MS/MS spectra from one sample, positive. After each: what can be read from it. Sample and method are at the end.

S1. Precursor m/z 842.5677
strong (>30%): 184.0732 659.5014 660.5044
medium (5-30%): 86.0958 [C5H12N+] 95.0846 [C7H11+] 146.9822 [C2H5NaO4P+] 661.5062 783.4961 [C44H73NaO8P+ (C3H9N lost)] 784.4971
weak (<5%): 67.0537 71.0508 79.0528 81.0705 109.1009 111.1159 125.0003 135.0786 143.0872 147.1179 157.0986 185.0755 186.0778 196.0711 253.2502 254.2550 265.1917 399.2863 400.2912 401.2967 659.6116 661.5530 662.5117 663.4930 717.4671 785.5030 785.5287
Assignment: Ion formula probably C47H82NNaO8P+. (p = 0.78). Eluted at 866 s.

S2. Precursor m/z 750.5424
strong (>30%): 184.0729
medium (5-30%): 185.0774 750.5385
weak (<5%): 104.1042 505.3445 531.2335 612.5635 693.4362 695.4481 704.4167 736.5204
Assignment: Ion formula probably C43H77NO7P+. (p = 0.81). Eluted at 859 s.

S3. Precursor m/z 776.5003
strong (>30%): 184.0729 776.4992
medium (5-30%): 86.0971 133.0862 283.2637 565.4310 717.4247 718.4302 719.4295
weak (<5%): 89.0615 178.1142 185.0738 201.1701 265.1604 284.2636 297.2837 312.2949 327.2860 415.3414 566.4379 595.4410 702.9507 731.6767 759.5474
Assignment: Neutral losses: C3H9N to 717.4247. Small ions: 133.0862 C6H13O3+, 86.0971 C5H12N+. Eluted at 851 s.

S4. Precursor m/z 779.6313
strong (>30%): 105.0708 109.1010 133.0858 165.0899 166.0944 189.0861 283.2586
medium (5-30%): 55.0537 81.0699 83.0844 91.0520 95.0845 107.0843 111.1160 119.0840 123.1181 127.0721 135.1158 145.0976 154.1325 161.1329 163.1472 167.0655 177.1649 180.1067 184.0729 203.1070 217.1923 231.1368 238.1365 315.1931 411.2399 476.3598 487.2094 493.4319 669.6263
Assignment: Small ions: 163.1472 C12H19+, 161.1329 C12H17+, 135.1158 C10H15+, 111.1160 C8H15+, 109.1010 C8H13+, 81.0699 C6H9+, 55.0537 C4H7+. Eluted at 839 s.

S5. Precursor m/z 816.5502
strong (>30%): 86.0963 [C5H12N+] 633.4833 634.4899 [C36H70NNaO4P+ (C9H10O4 lost)]
medium (5-30%): 56.0510 67.0546 [C5H7+] 68.0584 69.0421 71.0494 [C4H7O+] 71.0728 81.0688 [C6H9+] 105.0696 [C8H9+] 110.1031 133.0848 146.9837 [C4H4O4P+] 147.9851 184.0724 373.2693 [C22H38NaO3+] 635.4942 635.5242 757.4759 [C42H71NaO8P+ (C3H9N lost)] 758.4788 759.4842
weak (<5%): 55.0530 69.0699 74.0676 91.0536 [C7H7+] 109.0992 111.1160 119.0856 [C9H11+] 150.1344 153.0913 253.2500 313.2717 [C19H37O3+] 526.3105 636.4915 653.5485
Assignment: Ion formula probably C45H80NNaO8P+. Eluted at 846 s.

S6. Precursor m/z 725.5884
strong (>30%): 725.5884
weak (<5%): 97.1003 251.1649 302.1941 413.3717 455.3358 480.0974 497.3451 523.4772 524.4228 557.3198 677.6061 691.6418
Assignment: Ion formula probably C41H82NaO8+. Another ion of the same compound would help confirm this. Eluted at 809 s.

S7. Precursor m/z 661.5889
strong (>30%): 70.0654 [C4H8N+] 115.0863 [C5H11N2O+]
medium (5-30%): 73.0276 [C3H5O2+] 149.1317 [C11H17+] 180.1439 307.1135 361.3178 [C21H42N2NaO+] 380.3391 440.2052 495.2578 495.3074
weak (<5%): 341.1349 356.3389 383.1425 397.3447 496.2664 607.3879
Assignment: Ion formula probably C39H78N2NaO4+. Another ion of the same compound would help confirm this. (p = 0.50). Eluted at 826 s.

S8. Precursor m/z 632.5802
strong (>30%): 283.2624 [C18H35O2+]
medium (5-30%): 89.0587 133.0849 284.2668 433.3514 [C24H49O6+ (C13H29N lost)]
weak (<5%): 167.0655 177.1113 239.1529 255.2282 285.2649 297.2796 323.2009 400.3132 434.3548 436.3611 503.3122 632.5874 [precursor]
Assignment: Ion formula probably C37H78NO6+. (p = 0.51). Eluted at 840 s.
Ranked candidates for C37H74O6 [M+NH4]+: CCCCCCCCCCCCCCCC(=O)OCCOCCOCCOCCOCCCCCCCCCCCCC, p=27% | not listed, p=73%

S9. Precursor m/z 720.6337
strong (>30%): 283.2628 [C18H35O2+]
medium (5-30%): 89.0596 284.2654
weak (<5%): 57.0703 71.0855 87.0448 133.0876 283.1736 285.2672 297.2786 [C19H37O2+] 298.2787
Assignment: [M+NH4]+ of C41H82O8; a weak lead is CCCCCCCCCCCCCCCC(=O)OCCOCCOCCOCCOCCOCCOCCCCCCCCCCCCC or something close to it. (p = 0.52). Eluted at 813 s.
Ranked candidates for C41H82O8 [M+NH4]+: CCCCCCCCCCCCCCCC(=O)OCCOCCOCCOCCOCCOCCOCCCCCCCCCCCCC, p=52% | not listed, p=48%

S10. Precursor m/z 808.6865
strong (>30%): 283.2623 [C18H35O2+] 808.6834 [precursor]
medium (5-30%): 57.0694 [C4H9+] 90.0630 117.0832 133.0842 257.1532 [C17H21O2+] 284.2680 504.4059 609.4611
weak (<5%): 109.0990 284.3259 301.1441 324.2762 327.2946 370.3678 [C23H48NO2+] 530.3979 537.4425 553.3894 591.4532 649.5211 [C36H73O9+ (C9H21NO lost)] 715.5743 730.5524 741.5356 748.6319 793.6920
Assignment: [M+NH4]+ of C45H90O10; a weak lead is CCCCCCCCCCCCCCCC(=O)OCCOCCOCCOCCOCCOCCOCCOCCOCCCCCCCCCCCCC or something close to it. A better scan would help confirm this. (p = 0.70). Eluted at 792 s.
Ranked candidates for C45H90O10 [M+NH4]+: CCCCCCCCCCCCCCCC(=O)OCCOCCOCCOCCOCCOCCOCCOCCOCCCCCCCCCCCCC, p=70% | not listed, p=30%

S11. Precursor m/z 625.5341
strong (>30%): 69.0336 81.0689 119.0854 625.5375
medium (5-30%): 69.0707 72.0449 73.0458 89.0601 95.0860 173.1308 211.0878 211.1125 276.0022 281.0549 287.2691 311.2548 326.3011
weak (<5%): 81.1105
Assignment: Small ions: 119.0854 C9H11+, 95.0860 C7H11+, 89.0601 C4H9O2+, 81.0689 C6H9+, 72.0449 C3H6NO+, 69.0707 C5H9+, 69.0336 C4H5O+. Possible markers: 89.0601 (polyethylene glycol unit). Eluted at 783 s.

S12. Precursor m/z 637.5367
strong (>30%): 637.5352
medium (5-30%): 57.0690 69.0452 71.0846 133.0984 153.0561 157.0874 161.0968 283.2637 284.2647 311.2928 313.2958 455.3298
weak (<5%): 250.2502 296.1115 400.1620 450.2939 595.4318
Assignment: Small ions: 71.0846 C5H11+, 69.0452 C3H5N2+, 57.0690 C4H9+. Eluted at 843 s.

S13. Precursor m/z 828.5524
strong (>30%): 86.0963 [C5H12N+] 184.0730
medium (5-30%): 60.0806 [C3H10N+] 81.0690 [C6H9+] 87.0999 95.0837 104.1075 [C5H14NO+] 124.9995 146.9821 [C2H5NaO4P+] 185.0749
weak (<5%): 57.0697 [C4H9+] 59.0746 67.0541 69.0695 79.0542 83.0864 [C6H11+] 86.0668 91.0556 93.0683 97.1010 98.0963 98.9828 105.0684 107.0848 109.1000 110.1033 117.0684 119.0844 126.0029 131.0840 166.0651 168.0770 181.0258 186.0775 196.0715 205.0330
Assignment: Ion formula probably C46H80NNaO8P+. (p = 0.75). Eluted at 872 s.

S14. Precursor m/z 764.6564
strong (>30%): 283.2621 [C18H35O2+]
medium (5-30%): 89.0594 236.1492 [C10H22NO5+] 284.2651 297.2765 482.3857 500.3946 501.4005
weak (<5%): 57.0690 71.0847 73.0264 82.0726 90.0627 93.0681 130.0836 133.0851 140.0433 144.1001 161.1336 177.1104 184.0723 205.0797 237.1477 238.1534 247.1266 283.2080 285.2683 305.1503 502.3939 512.3989 749.6174
Assignment: Ion formula probably C43H90NO9+. A better scan would help confirm this. (p = 0.72). Eluted at 805 s.
Ranked candidates for C43H86O9 [M+NH4]+: CCCCCCCCCCCCCCCC(=O)OCCOCCOCCOCCOCCOCCOCCOCCCCCCCCCCCCC, p=34% | not listed, p=66%

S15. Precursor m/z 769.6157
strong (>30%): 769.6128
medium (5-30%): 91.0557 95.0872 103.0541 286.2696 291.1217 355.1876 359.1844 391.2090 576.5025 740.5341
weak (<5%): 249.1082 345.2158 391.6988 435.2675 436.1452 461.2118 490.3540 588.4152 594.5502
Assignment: Ion formula probably C43H86NaO9+. Another ion of the same compound would help confirm this. Eluted at 797 s.

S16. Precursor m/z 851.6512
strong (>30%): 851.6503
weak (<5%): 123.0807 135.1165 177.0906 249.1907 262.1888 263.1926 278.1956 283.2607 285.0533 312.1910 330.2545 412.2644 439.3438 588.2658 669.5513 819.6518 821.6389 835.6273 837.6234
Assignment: Neutral losses: CH2O to 821.6389. Small ions: 135.1165 C10H15+, 123.0807 C8H11O+. Eluted at 837 s.

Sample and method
Organism: Tunicata
MS platform: 6545 Q-TOF LC/MS
Preparation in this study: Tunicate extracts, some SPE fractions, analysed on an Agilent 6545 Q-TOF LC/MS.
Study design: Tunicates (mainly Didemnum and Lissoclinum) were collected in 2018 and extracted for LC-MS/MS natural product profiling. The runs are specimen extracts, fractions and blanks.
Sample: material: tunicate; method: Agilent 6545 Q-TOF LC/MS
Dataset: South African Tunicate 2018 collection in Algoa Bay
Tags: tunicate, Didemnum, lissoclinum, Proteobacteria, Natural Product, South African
